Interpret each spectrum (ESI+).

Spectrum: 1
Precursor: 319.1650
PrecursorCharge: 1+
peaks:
  60.0813: 17  # C3H10N+ protonated trimethylamine
  85.0287: 100  # C4H5O2+ acylcarnitine marker
  86.0320: 4
  97.0650: 2
  99.0443: 4
  109.0649: 3
  111.0806: 7  # C7H11O+
  130.0653: 73  # C9H8N+ indolylmethyl (quinolinium)
  131.0688: 6
  139.1120: 4
  144.0658: 3
  144.1021: 5  # C7H14NO2+ from *C(CC(=O)[O-])C[N+](C)(C)C
  176.0709: 27  # C10H10NO2+ from *OC(=O)Cc1c[nH]c2ccccc12
  177.0745: 3
  205.1226: 2
  223.1329: 3
  239.1644: 3
  257.1753: 3
  260.0919: 13  # C14H14NO4+ (loss of C3H9N)
  265.1435: 3
  283.1519: 3
  319.1653: 70  # precursor
Annotation: Likely C[N+](C)(C)CC(CC(=O)[O-])OC(=O)Cc1c[nH]c2ccccc12 (C17H22N2O4, [M+H]+). It comes off at 119 s.
Candidates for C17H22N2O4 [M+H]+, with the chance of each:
  0.70 C[N+](C)(C)CC(CC(=O)[O-])OC(=O)Cc1c[nH]c2ccccc12
  0.30 other

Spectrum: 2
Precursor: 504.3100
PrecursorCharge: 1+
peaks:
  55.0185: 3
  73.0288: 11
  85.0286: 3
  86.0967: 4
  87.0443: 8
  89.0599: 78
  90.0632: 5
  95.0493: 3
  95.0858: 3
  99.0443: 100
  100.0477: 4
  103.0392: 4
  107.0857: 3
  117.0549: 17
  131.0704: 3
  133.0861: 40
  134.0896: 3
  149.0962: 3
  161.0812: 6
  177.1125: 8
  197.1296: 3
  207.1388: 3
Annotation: Likely undecaethylene glycol, OCCOCCOCCOCCOCCOCCOCCOCCOCCOCCOCCO (C22H46O12, [M+H]+). Class: Organooxygen compounds. What was isolated is the M+1 isotope of that ion. It comes off at 125 s.

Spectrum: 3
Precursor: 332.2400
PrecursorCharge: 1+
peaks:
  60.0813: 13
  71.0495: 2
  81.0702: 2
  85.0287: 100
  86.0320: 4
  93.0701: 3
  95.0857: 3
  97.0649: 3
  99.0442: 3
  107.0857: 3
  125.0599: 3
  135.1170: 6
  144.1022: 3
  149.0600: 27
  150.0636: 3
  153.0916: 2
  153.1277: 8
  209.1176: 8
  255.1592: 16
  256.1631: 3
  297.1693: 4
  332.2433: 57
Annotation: By mass alone: 135.1170 C10H15+, 85.0287 C4H5O2+, 60.0813 C3H10N+. Possible markers: 85.0287 (the acylcarnitine marker). It comes off at 134 s.

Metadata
Organism or sample type: Homo sapiens
Acquired on: Q Exactive
Time: day 9
Material: feces
Extract: ethanol-water (9:1)
Method: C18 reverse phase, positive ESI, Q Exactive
Keywords: SEED, untargeted metabolomics, fecal
